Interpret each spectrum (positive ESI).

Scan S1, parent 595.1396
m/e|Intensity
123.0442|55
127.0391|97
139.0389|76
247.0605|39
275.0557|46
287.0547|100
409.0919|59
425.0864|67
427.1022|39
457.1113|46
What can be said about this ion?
Fragments with one fitting formula: 127.0391 C6H7O3+, 123.0442 C7H7O2+. Candidate ion formulas, none certain: C25H27N2O15+, score 0.15. Observed at 3.4 min.

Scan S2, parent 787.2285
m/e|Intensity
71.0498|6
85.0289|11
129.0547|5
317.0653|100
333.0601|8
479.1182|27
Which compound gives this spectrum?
[M+H]+ of C34H42O21; a weak lead is COc1cc(-c2oc3cc(OC4OC(COC5OC(C)C(O)C(O)C5O)C(O)C(O)C4O)cc(O)c3c(=O)c2OC2OC(CO)C(O)C(O)C2O)ccc1O or something close to it. Likely class: Flavonoids. Confidence 0.53. Observed at 3.8 min.
Fragment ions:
- 71.0498: C4H7O+
- 85.0289: C4H5O2+
- 129.0547: C6H9O3+
- 317.0653: C16H13O7+
- 333.0601: C16H13O8+
- 479.1182: C22H23O12+
Candidates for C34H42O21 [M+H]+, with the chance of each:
- COc1cc(-c2oc3cc(OC4OC(CO)C(O)C(O)C4O)cc(O)c3c(=O)c2OC2OC(COC3OC(C)C(O)C(O)C3O)C(O)C(O)C2O)ccc1O, p=12%
- COc1cc(-c2oc3cc(OC4OC(CO)C(O)C(O)C4O)cc(O)c3c(=O)c2OC2OC(CO)C(O)C(O)C2OC2OC(C)C(O)C(O)C2O)ccc1O, p=6%
- COc1cc(-c2oc3cc(OC4OC(COC5OC(C)C(O)C(O)C5O)C(O)C(O)C4O)cc(O)c3c(=O)c2OC2OC(CO)C(O)C(O)C2O)ccc1O, p=5%
- COc1ccc(-c2oc3cc(OC4OC(CO)C(O)C(O)C4O)cc(O)c3c(=O)c2OC2OC(COC3OC(C)C(O)C(O)C3O)C(O)C(O)C2O)cc1O, p=5%
- none of these, p=72%

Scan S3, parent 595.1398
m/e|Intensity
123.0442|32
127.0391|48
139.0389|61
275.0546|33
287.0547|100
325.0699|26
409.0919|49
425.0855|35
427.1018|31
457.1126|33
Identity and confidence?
Candidate ion formulas, none certain: C25H27N2O15+, score 0.51. Assuming C25H27N2O15+: fragment formulas: 457.1126 C23H21O10+, 427.1018 C22H19O9+, 425.0855 C22H17O9+, 325.0699 C18H13O6+, 287.0547 C15H11O6+, 275.0546 C14H11O6+, 139.0389 C7H7O3+, 127.0391 C6H7O3+, 123.0442 C7H7O2+. Observed at 3.9 min.

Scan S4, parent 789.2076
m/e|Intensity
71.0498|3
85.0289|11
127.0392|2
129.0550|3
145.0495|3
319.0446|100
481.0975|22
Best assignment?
[M+H]+ of C33H40O22; a weak lead is CC1OC(Oc2c(-c3cc(O)c(O)c(O)c3)oc3cc(O)cc(O)c3c2=O)C(OC2OC(CO)C(O)C(OC3OC(CO)C(O)C(O)C3O)C2O)C(O)C1O or something close to it. Confidence 0.53. Observed at 3.9 min.
Fragment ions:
- 85.0289: C4H5O2+
- 319.0446: C15H11O8+
- 481.0975: C21H21O13+

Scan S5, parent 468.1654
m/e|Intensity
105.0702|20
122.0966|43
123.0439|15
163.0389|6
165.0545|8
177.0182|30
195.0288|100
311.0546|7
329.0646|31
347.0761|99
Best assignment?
Candidate ion formulas, none certain: C25H26NO8+, score 0.84. Assuming C25H26NO8+: peaks explained: 347.0761 C17H15O8+, 329.0646 C17H13O7+, 311.0546 C17H11O6+, 195.0288 C9H7O5+, 177.0182 C9H5O4+, 165.0545 C9H9O3+, 163.0389 C9H7O3+, 123.0439 C7H7O2+, 122.0966 C8H12N+, 105.0702 C8H9+. Observed at 4.4 min.

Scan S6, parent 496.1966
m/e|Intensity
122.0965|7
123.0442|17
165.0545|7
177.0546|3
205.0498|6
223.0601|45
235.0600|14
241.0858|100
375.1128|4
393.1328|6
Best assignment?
Candidate ion formulas, none certain: C27H30NO8+, score 0.88. Assuming C27H30NO8+: peaks explained: 393.1328 C23H21O6+, 241.0858 C15H13O3+, 235.0600 C12H11O5+, 223.0601 C11H11O5+, 205.0498 C11H9O4+, 165.0545 C9H9O3+, 123.0442 C7H7O2+, 122.0965 C8H12N+. Observed at 4.4 min.

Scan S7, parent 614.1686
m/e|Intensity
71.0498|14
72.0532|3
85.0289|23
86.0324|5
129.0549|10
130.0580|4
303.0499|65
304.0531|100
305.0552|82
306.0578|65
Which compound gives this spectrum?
Fragments with one fitting formula: 129.0549 C6H9O3+, 85.0289 C4H5O2+, 71.0498 C4H7O+. Observed at 4.5 min.

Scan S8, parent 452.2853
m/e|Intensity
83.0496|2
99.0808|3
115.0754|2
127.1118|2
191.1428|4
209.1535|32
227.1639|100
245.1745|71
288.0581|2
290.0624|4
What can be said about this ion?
Best ion formula, uncertain: C21H42NO9+. Confidence 0.67. Observed at 4.7 min.
Fragment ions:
- 209.1535: C13H21O2+
- 227.1639: C13H23O3+
- 245.1745: C13H25O4+

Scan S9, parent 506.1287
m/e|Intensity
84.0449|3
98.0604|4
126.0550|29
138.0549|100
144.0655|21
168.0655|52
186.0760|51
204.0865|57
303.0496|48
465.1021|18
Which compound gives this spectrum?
Tentatively CC(=O)NC1C(Oc2c(-c3ccc(O)c(O)c3)oc3cc(O)cc(O)c3c2=O)OC(CO)C(O)C1O (C23H23NO12, [M+H]+). Confidence 0.53. Observed at 4.7 min.
Fragment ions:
- 98.0604: C5H8NO+
- 126.0550: C6H8NO2+
- 138.0549: C7H8NO2+
- 144.0655: C6H10NO3+
- 168.0655: C8H10NO3+
- 186.0760: C8H12NO4+
- 204.0865: C8H14NO5+
- 303.0496: C15H11O7+
- 465.1021: C21H21O12+
Candidates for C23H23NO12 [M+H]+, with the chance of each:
- CC(=O)NC1C(Oc2c(-c3ccc(O)c(O)c3)oc3cc(O)cc(O)c3c2=O)OC(CO)C(O)C1O, p=53%
- none of these, p=47%

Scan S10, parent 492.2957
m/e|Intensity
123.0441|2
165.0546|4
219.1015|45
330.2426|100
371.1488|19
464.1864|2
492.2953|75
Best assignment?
Best ion formula, uncertain: C27H42NO7+. Confidence 0.80. Observed at 4.9 min.
Fragment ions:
- 219.1015: C13H15O3+
- 330.2426: C21H32NO2+
- 492.2953: C27H42NO7+ (precursor)

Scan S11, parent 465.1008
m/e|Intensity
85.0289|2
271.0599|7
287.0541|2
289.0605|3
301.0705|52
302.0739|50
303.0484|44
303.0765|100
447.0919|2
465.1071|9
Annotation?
Best ion formula, uncertain: C21H21O12+. A better scan would help confirm this. Much of the strong signal is not assigned to this ion. Observed at 5.0 min.

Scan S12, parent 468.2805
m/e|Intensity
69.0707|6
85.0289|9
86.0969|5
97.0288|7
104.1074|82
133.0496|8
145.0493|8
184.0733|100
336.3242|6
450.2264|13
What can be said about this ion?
Fragments with one fitting formula: 104.1074 C5H14NO+, 97.0288 C5H5O2+, 86.0969 C5H12N+, 85.0289 C4H5O2+, 69.0707 C5H9+. Observed at 5.1 min.

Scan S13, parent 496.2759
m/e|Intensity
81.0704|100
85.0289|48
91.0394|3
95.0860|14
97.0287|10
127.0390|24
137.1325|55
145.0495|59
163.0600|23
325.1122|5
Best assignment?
[M+NH4]+ of C22H38O11; a weak lead is Jasminoside N, CC(C)=CCCC(C)=CCOC1OC(COC2OC(CO)C(O)C(O)C2O)C(O)C(O)C1O or something close to it. Likely class: Prenol lipids. Confidence 0.51. Observed at 5.3 min.
Fragment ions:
- 81.0704: C6H9+
- 85.0289: C4H5O2+
- 95.0860: C7H11+
- 97.0287: C5H5O2+
- 127.0390: C6H7O3+
- 137.1325: C10H17+
- 145.0495: C6H9O4+
- 163.0600: C6H11O5+
- 325.1122: C12H21O10+
Candidates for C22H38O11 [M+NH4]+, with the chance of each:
- Jasminoside N, CC(C)=CCCC(C)=CCOC1OC(COC2OC(CO)C(O)C(O)C2O)C(O)C(O)C1O, p=12%
- C=CC(C)(CCC=C(C)C)OC1OC(CO)C(OC2OC(CO)C(O)C(O)C2O)C(O)C1O, p=9%
- CC(C)=CCCC(C)=CCOC1OC(CO)C(OC2OC(CO)C(O)C(O)C2O)C(O)C1O, p=6%
- C=CC(C)(CCC=C(C)C)OC1OC(COC2OC(CO)C(O)C(O)C2O)C(O)C(O)C1O (in silico), p=3%
- none of these, p=70%

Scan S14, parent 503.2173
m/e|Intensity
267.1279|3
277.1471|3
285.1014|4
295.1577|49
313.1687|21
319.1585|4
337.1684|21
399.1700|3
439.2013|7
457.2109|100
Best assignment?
Precursor loses CH2O2 to 457.2109. Candidate ion formulas, none certain: C21H35N4O8S+, score 0.24. Observed at 5.4 min.

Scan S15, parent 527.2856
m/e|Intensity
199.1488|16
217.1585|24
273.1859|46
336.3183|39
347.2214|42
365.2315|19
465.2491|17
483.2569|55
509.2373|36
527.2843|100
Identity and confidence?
The ion is C27H43O10+. A better scan would help confirm this. Confidence 0.90. Observed at 5.6 min.
Fragment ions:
- 199.1488: C15H19+
- 217.1585: C15H21O+
- 273.1859: C18H25O2+
- 347.2214: C21H31O4+
- 365.2315: C21H33O5+
- 465.2491: C25H37O8+
- 483.2569: C25H39O9+
- 527.2843: C27H43O10+ (precursor)

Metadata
Species: Robinia hispida
Acquired on: Orbitrap Fusion
Study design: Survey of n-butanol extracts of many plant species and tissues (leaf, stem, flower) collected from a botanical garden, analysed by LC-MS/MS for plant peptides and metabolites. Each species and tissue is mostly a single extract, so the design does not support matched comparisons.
Setting: botanical garden, adult live plants
Data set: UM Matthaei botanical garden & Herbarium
